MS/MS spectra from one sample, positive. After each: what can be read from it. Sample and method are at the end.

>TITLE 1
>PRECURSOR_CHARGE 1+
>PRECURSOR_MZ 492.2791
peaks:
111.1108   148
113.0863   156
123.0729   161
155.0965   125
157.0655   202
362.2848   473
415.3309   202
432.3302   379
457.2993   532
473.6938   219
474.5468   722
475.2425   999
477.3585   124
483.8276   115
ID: Ion formula probably C23H42NO10+. A better scan would help confirm this. It comes off at 42 s.

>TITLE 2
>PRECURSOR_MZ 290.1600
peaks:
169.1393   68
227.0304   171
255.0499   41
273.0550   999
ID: Ion formula C13H24NO6+; adduct and structure open. A better scan would help confirm this. Some main peaks are unassigned, so the spectrum may be mixed. It comes off at 44 s.

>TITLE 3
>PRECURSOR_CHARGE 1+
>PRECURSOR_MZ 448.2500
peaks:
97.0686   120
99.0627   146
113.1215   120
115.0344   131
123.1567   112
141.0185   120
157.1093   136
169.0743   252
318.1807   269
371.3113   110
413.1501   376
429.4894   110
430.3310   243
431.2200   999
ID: Small ions: 141.0185 C6H5O4+. It comes off at 49 s.

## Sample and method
Source: Homo sapiens
MS platform: LTQ Velos ETD
Method: LC-MS/MS lipidomics positive mode
Clinical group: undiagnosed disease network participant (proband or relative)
Material: blood plasma
Data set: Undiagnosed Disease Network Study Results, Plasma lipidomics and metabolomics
